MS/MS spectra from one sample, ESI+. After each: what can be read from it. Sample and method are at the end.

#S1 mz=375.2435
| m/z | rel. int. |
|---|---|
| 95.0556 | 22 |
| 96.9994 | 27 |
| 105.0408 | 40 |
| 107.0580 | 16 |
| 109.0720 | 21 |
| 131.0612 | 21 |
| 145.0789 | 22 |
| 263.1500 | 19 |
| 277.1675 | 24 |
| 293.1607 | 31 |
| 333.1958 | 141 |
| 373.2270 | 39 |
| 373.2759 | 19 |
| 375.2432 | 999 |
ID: Mass differences fit C3H6 to 333.1958. It comes off at 3.5 min.

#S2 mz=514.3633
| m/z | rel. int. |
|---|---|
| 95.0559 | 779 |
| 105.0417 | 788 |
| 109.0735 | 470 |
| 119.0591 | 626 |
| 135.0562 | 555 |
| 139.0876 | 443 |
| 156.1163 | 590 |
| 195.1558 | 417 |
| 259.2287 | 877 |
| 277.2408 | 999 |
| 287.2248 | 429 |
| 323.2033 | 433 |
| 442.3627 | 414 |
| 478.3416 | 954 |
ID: Mass differences fit 2 H2O to 478.3416. It comes off at 3.7 min.

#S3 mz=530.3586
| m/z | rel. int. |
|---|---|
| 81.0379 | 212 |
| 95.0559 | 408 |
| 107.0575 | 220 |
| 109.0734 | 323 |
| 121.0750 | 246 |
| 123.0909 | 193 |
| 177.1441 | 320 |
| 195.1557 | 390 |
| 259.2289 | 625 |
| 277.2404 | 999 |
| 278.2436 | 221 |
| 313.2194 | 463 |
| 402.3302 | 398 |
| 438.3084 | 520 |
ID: No confident match or formula. It comes off at 3.8 min.

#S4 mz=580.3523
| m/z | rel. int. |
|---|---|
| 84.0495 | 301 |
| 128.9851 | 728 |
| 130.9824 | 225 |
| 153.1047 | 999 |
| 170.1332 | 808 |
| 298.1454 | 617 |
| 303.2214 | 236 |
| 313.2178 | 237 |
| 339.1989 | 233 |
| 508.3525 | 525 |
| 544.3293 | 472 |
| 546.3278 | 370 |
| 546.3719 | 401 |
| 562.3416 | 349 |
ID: Mass differences fit H2O to 562.3416, 2 H2O to 544.3293. It comes off at 3.9 min.

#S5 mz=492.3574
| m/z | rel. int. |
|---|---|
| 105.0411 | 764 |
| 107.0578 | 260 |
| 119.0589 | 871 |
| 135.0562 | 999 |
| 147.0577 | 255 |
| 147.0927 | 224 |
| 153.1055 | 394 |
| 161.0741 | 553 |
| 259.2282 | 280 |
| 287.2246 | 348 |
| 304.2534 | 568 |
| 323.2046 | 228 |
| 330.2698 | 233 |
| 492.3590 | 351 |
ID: No annotation. It comes off at 4.0 min.

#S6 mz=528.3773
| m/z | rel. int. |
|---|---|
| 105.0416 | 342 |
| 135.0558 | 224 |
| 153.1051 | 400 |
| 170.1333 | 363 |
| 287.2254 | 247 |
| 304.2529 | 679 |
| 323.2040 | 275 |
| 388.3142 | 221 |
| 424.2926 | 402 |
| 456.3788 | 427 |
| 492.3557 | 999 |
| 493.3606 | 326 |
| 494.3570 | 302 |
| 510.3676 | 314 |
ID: Mass differences fit 2 H2O to 492.3557. It comes off at 4.2 min.

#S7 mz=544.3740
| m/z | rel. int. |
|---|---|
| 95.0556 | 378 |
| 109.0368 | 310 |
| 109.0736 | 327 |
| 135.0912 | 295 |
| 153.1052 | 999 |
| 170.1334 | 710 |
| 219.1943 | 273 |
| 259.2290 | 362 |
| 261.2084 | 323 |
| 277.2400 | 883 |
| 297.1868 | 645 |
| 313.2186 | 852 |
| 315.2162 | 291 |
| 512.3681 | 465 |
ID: Fragments with one fitting formula: 135.0912 C8H11N2+. It comes off at 4.3 min.

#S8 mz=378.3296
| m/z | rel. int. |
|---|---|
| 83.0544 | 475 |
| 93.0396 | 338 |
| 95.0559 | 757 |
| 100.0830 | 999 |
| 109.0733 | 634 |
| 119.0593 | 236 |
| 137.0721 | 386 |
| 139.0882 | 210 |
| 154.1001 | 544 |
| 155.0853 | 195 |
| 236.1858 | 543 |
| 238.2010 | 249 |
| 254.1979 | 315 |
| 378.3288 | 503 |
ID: Fragments with one fitting formula: 155.0853 C12H11+. It comes off at 4.3 min.

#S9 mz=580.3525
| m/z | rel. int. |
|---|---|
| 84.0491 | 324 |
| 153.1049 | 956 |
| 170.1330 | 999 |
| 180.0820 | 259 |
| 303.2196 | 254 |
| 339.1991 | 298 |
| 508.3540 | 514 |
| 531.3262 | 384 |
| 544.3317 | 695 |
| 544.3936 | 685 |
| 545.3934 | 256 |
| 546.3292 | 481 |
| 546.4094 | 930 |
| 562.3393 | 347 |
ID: Mass differences fit H2O to 562.3393, 2 H2O to 544.3317. It comes off at 4.3 min.

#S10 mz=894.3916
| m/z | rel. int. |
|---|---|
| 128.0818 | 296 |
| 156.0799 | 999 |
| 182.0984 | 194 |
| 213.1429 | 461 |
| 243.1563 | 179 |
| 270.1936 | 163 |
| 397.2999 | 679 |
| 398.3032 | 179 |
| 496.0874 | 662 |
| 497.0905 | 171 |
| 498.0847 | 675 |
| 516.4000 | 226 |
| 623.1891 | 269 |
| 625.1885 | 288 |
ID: Fragments with one fitting formula: 128.0818 C5H10N3O+. It comes off at 4.4 min.

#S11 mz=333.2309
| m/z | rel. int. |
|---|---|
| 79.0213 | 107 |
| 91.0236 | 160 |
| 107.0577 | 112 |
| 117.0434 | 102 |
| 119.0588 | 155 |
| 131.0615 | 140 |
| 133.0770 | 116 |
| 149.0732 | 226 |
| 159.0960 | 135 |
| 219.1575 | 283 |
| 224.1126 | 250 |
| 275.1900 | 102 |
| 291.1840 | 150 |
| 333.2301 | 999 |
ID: Mass differences fit C3H6 to 291.1840. It comes off at 4.5 min.

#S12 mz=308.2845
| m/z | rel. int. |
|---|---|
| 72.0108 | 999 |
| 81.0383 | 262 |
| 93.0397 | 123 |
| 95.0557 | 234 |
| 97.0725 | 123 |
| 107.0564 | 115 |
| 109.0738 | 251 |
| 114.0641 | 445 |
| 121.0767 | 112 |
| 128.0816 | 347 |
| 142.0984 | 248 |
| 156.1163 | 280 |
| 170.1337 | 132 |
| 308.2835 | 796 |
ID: Unassigned. It comes off at 4.6 min.

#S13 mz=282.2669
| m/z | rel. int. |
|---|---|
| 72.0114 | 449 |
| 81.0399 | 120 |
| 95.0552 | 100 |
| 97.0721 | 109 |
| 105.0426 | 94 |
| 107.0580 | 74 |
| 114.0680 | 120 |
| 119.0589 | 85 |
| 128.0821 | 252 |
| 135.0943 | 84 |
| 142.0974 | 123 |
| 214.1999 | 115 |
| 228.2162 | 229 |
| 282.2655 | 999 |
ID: No confident match or formula. It comes off at 4.6 min.

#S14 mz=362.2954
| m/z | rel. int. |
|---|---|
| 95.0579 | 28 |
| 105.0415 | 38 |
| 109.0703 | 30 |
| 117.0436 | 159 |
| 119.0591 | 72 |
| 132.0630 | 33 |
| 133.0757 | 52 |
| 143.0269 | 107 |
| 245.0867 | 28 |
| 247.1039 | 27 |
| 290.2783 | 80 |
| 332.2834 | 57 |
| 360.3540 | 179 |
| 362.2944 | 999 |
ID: Mass differences fit CH2O to 332.2834. Fragments with one fitting formula: 133.0757 C8H9N2+. It comes off at 4.7 min.

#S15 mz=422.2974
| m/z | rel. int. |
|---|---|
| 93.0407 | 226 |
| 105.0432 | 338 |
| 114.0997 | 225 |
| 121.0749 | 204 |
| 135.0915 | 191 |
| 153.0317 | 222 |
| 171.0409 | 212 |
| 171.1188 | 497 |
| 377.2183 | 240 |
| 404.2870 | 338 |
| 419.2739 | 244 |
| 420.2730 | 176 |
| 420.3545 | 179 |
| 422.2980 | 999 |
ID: Mass differences fit H2O to 404.2870. Fragments with one fitting formula: 135.0915 C8H11N2+. It comes off at 4.7 min.

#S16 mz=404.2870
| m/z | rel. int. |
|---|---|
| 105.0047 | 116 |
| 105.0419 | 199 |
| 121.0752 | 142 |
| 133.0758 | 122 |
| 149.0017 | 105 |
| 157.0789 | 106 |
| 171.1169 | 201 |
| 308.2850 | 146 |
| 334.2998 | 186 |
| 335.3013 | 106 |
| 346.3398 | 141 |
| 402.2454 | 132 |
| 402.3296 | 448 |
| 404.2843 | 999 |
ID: Fragments with one fitting formula: 171.1169 C13H15+, 133.0758 C8H9N2+. It comes off at 4.7 min.

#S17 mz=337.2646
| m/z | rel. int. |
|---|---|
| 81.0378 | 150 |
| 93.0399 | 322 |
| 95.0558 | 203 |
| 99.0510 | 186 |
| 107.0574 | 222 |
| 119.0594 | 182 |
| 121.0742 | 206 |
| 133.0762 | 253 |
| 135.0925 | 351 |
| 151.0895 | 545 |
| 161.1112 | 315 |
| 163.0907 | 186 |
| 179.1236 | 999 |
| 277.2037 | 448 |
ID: Fragments with one fitting formula: 133.0762 C8H9N2+. It comes off at 4.8 min.

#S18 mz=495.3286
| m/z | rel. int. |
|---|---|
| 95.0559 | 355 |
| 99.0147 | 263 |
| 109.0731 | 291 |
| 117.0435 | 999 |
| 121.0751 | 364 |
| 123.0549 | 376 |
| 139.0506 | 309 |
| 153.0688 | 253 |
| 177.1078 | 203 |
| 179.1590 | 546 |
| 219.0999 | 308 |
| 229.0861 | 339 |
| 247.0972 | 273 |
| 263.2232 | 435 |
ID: Fragments with one fitting formula: 139.0506 C6H7N2O2+, 123.0549 C6H7N2O+. It comes off at 5.0 min.

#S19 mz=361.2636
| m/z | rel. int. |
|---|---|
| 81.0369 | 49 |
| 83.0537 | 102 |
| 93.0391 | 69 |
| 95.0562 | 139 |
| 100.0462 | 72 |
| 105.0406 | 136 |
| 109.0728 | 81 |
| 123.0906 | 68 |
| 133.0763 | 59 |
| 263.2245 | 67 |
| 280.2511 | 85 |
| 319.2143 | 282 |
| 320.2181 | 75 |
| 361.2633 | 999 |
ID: Fragments with one fitting formula: 133.0763 C8H9N2+. It comes off at 5.2 min.

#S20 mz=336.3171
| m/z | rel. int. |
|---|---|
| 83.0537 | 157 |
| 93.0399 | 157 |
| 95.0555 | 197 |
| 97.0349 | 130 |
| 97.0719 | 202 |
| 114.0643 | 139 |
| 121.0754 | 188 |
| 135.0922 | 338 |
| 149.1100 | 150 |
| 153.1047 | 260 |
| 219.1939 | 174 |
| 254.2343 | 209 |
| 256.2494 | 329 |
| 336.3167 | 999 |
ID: Fragments with one fitting formula: 135.0922 C8H11N2+. It comes off at 5.2 min.

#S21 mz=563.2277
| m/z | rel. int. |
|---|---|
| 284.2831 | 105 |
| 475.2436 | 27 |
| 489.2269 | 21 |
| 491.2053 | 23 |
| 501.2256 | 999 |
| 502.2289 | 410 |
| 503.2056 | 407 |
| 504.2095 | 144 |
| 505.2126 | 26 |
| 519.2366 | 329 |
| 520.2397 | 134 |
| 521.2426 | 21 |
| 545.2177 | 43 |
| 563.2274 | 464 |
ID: Mass differences fit CO2 to 519.2366, C2H4O2 to 503.2056. It comes off at 5.3 min.

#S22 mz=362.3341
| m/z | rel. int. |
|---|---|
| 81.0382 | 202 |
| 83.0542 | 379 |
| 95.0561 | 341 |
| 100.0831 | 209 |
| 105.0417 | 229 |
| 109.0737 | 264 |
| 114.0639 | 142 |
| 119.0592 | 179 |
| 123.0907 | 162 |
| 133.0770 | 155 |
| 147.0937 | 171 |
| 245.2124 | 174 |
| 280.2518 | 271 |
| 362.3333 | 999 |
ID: Unknown. It comes off at 5.3 min.

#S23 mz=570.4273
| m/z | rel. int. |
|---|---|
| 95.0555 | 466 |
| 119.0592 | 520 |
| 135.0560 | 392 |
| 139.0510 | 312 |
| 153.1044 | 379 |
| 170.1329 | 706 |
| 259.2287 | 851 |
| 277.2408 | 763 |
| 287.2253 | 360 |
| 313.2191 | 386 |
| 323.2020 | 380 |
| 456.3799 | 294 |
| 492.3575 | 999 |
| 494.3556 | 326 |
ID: Unassigned. It comes off at 5.5 min.

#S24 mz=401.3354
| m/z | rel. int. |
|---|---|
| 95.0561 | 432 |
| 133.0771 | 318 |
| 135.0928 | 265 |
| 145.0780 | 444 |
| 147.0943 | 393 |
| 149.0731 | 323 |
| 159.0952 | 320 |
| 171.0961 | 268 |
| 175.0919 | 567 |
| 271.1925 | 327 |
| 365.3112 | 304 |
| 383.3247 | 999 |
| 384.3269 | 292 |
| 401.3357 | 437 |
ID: Mass differences fit H2O to 383.3247. It comes off at 5.6 min.

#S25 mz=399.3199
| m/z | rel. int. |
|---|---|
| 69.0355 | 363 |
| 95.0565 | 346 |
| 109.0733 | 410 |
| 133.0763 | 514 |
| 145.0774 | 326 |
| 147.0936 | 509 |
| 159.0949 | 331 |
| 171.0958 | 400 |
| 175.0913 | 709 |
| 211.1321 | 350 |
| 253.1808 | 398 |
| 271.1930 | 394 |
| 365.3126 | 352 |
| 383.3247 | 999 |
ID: Fragments with one fitting formula: 133.0763 C8H9N2+. It comes off at 5.6 min.

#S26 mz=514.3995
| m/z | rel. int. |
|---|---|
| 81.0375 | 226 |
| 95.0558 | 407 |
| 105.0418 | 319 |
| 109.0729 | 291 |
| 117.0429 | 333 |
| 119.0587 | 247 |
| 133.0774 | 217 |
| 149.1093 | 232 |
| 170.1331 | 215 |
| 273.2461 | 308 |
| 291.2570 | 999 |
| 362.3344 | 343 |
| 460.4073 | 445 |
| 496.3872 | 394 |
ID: Mass differences fit H2O to 496.3872. It comes off at 5.6 min.

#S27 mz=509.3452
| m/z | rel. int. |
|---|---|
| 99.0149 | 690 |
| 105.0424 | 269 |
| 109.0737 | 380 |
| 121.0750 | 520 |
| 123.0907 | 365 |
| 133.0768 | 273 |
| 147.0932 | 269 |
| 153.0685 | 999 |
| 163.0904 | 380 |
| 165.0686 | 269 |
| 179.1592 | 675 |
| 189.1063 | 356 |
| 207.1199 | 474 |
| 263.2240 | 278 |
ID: Not annotated. It comes off at 5.7 min.

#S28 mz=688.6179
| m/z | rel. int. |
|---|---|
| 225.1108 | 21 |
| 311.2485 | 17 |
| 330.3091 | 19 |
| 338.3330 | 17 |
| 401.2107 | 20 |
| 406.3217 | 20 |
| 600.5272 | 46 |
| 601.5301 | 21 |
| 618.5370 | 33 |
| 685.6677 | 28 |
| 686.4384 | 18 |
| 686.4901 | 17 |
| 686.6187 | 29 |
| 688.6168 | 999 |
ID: Likely inorganic or metal-containing ion. A better scan would help confirm this. Estimated probability 0.77. It comes off at 5.7 min.

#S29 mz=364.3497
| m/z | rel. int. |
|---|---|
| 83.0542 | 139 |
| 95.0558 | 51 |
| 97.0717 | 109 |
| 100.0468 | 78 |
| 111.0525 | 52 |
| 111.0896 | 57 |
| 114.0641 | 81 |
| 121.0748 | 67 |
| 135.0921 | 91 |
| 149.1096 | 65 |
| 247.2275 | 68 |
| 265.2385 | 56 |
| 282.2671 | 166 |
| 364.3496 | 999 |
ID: Fragments with one fitting formula: 135.0921 C8H11N2+. It comes off at 5.9 min.

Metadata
Sample origin: Moorena bouillonii
Acquired on: impact HD
Setting: Guam
Shrimp association: nonshrimp
Material: cyanobacterial biomass
Latitude and longitude as deposited: 13.45 N, 144.66 E
Extract: dichloromethane-methanol (2:1)
Project: Moorena bouillonii extracts
Accession: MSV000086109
